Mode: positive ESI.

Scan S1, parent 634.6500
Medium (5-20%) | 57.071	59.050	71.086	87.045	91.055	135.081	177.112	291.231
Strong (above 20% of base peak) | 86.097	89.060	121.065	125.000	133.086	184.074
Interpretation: Fragments with one fitting formula: 91.055 C7H7+, 89.060 C4H9O2+, 87.045 C4H7O2+, 86.097 C5H12N+, 71.086 C5H11+, 59.050 C3H7O+, 57.071 C4H9+. Often a marker: 89.060 (polyethylene glycol unit); isomers are possible. Elutes at 448 s.

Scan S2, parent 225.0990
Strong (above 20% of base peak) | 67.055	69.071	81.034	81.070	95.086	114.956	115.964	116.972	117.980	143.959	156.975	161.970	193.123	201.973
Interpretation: Reads as inorganic or metal-containing ion. This scan alone may not settle the call. Elutes at 449 s.

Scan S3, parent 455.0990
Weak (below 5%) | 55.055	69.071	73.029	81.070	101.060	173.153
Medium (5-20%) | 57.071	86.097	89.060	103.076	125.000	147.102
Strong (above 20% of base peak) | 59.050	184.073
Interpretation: Fragments with one fitting formula: 89.060 C4H9O2+, 86.097 C5H12N+, 59.050 C3H7O+, 57.071 C4H9+. Often a marker: 89.060 (polyethylene glycol unit); isomers are possible. Elutes at 448 s.

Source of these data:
Source: Papio
Acquired on: Q Exactive
Preparation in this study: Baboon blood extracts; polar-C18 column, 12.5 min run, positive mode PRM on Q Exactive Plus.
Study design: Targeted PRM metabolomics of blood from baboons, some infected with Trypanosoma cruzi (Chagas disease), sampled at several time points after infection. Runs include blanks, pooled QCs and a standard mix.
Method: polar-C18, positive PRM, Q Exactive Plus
Material: blood
Data set: Massive UTEP BB Pos PRM 04192019
